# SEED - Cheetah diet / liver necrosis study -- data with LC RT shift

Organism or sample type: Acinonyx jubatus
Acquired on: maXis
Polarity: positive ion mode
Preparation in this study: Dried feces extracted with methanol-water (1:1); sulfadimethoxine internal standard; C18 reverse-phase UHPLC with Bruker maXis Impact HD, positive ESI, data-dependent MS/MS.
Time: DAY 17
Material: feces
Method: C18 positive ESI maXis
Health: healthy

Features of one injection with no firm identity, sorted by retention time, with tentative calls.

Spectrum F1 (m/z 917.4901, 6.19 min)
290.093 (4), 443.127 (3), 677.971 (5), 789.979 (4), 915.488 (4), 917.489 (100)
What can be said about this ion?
Ion formula probably C47H74NaO16+. This scan alone may not settle the call.

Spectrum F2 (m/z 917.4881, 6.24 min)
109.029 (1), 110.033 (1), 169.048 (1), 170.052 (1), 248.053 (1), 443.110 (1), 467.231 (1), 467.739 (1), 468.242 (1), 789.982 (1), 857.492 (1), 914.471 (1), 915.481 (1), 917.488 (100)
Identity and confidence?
Ion formula probably C47H74NaO16+. This scan alone may not settle the call.

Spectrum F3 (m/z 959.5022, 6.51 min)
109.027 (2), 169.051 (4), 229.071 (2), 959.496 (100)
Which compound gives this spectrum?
Composition C49H76NaO17+; not identified further. Another ion of the same compound would help confirm this.

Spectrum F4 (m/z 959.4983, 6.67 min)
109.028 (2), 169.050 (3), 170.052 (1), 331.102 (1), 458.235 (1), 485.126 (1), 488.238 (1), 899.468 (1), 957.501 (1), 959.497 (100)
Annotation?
Likely formula C49H76O17 ([M+Na]+, ion C49H76NaO17+). Another ion of the same compound would help confirm this.
Fragment ions: 109.028 C6H5O2+ | 169.050 C8H9O4+ | 331.102 C14H19O9+ | 959.497 C49H76NaO17+ precursor

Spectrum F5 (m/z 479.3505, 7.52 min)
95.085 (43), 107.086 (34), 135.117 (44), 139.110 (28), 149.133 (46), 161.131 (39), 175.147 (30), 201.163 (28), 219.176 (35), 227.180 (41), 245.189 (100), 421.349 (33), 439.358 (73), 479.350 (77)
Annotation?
Small ions: 149.133 C11H17+, 135.117 C10H15+, 107.086 C8H11+, 95.085 C7H11+.

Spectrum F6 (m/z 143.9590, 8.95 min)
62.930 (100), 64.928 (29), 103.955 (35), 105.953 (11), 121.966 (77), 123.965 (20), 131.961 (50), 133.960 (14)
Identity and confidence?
Reads as inorganic or metal-containing ion.

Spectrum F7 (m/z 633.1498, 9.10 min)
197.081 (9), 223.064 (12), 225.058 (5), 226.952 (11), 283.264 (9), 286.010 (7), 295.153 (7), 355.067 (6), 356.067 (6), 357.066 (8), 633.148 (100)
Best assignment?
Reads as siloxane background ion. This scan alone may not settle the call.

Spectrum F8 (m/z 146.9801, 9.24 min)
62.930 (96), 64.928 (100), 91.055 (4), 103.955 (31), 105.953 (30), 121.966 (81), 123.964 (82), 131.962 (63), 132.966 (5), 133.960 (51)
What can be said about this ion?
Reads as inorganic or metal-containing ion.

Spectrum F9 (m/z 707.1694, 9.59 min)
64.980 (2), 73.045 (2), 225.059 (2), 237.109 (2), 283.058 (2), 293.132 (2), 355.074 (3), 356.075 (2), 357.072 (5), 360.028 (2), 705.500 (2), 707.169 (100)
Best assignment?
Reads as siloxane background ion. This scan alone may not settle the call.

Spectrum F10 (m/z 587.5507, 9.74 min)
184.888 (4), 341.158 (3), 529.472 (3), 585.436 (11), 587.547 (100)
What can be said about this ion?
Composition C36H72N2NaO2+; not identified further. Another ion of the same compound would help confirm this.

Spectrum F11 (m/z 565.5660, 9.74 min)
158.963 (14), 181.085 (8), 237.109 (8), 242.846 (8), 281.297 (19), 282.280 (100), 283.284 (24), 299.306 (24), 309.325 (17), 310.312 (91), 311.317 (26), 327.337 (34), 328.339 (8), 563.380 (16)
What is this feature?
Ion formula probably C36H73N2O2+. The call may need more than this one scan.

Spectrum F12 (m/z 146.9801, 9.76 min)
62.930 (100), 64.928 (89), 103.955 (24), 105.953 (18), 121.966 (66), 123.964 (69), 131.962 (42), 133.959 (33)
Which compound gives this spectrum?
Reads as inorganic or metal-containing ion.

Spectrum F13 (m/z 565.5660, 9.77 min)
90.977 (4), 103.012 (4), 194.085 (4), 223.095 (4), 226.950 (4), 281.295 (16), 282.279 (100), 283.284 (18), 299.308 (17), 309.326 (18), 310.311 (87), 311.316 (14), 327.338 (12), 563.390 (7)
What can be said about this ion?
[M+H]+ of C36H72N2O2; probably N-[2-(hexadecanoylamino)ethyl]octadecanamide, CCCCCCCCCCCCCCCCCC(=O)NCCNC(=O)CCCCCCCCCCCCCCC or a near isomer. Likely class: Fatty Acyls.
Fragment ions: 281.295 C18H37N2+ | 282.279 C18H36NO+ | 309.326 C20H41N2+ | 310.311 C20H40NO+ | 327.338 C20H43N2O+
Candidates for C36H72N2O2 [M+H]+, with the chance of each: N-[2-(hexadecanoylamino)ethyl]octadecanamide, CCCCCCCCCCCCCCCCCC(=O)NCCNC(=O)CCCCCCCCCCCCCCC (73%) | none of these (27%)

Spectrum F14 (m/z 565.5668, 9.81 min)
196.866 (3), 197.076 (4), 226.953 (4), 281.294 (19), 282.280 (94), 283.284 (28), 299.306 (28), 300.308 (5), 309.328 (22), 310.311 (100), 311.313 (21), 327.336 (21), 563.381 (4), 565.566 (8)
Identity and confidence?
Ion formula probably C36H73N2O2+. The call may need more than this one scan.

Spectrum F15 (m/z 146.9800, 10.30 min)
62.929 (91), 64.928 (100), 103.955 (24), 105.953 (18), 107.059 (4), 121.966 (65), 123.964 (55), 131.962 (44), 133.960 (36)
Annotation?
Reads as inorganic or metal-containing ion.

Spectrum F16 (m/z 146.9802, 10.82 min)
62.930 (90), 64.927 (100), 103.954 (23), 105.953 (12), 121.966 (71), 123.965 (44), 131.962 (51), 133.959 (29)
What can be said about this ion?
Reads as inorganic or metal-containing ion.

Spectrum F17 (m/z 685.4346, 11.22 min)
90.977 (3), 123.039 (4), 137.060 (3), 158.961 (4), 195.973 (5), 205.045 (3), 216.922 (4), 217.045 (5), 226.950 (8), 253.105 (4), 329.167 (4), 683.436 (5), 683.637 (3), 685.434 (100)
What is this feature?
Ion formula probably C42H63NaO4P+. Another ion of the same compound would help confirm this.

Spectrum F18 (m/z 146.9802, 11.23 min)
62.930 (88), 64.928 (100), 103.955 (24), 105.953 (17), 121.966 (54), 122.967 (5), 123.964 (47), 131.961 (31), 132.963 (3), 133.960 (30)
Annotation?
Reads as inorganic or metal-containing ion.

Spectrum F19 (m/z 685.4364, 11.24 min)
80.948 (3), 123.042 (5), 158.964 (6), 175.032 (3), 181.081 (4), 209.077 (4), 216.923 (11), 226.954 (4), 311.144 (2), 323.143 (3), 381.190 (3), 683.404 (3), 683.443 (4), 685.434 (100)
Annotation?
Composition C42H63NaO4P+; not identified further. Another ion of the same compound would help confirm this.

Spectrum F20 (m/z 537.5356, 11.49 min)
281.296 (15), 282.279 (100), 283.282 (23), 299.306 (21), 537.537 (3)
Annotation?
[M+H]+ of C34H68N2O2; a weak lead is N-[2-(hexadecanoylamino)ethyl]hexadecanamide, CCCCCCCCCCCCCCCC(=O)NCCNC(=O)CCCCCCCCCCCCCCC or something close to it. Likely class: Fatty Acyls.
Fragment ions: 281.296 C18H37N2+ | 282.279 C18H36NO+ | 299.306 C18H39N2O+ | 537.537 C34H69N2O2+ precursor
Candidates for C34H68N2O2 [M+H]+, with the chance of each: N-[2-(hexadecanoylamino)ethyl]hexadecanamide, CCCCCCCCCCCCCCCC(=O)NCCNC(=O)CCCCCCCCCCCCCCC (68%) | none of these (32%)

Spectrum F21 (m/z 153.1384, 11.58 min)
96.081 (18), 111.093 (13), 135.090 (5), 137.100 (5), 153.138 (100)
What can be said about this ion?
Composition C9H17N2+; not identified further.

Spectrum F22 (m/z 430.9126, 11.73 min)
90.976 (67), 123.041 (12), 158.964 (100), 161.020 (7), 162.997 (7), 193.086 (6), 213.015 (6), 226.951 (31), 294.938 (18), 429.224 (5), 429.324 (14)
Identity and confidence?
Reads as salt cluster ion (C6H6O12Na7+).

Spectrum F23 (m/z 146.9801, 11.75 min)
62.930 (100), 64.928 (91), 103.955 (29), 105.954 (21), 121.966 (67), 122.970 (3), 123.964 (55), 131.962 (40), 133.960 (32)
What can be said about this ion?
Reads as inorganic or metal-containing ion.

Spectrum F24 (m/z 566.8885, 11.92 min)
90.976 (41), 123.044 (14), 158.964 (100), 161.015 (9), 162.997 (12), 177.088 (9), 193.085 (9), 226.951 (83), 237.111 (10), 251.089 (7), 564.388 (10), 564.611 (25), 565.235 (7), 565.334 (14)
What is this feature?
Reads as inorganic or metal-containing ion.

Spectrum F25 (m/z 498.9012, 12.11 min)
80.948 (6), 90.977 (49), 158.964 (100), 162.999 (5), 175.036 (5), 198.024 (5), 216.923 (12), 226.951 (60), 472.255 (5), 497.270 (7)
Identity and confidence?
Reads as salt cluster ion (C7H3O10F6Na6+).

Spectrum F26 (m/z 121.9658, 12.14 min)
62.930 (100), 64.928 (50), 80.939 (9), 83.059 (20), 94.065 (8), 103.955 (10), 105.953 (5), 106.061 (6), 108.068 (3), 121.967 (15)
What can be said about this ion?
Reads as inorganic or metal-containing ion.

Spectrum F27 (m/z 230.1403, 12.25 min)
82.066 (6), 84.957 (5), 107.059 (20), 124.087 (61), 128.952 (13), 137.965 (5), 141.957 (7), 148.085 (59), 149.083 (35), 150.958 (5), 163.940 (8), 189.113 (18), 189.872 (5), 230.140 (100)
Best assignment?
Ion formula probably C12H16N5+. This scan alone may not settle the call.

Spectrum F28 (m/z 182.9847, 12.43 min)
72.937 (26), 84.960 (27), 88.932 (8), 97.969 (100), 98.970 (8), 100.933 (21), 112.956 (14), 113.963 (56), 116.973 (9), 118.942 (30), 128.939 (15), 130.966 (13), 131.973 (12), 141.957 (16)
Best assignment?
Reads as inorganic or metal-containing ion.
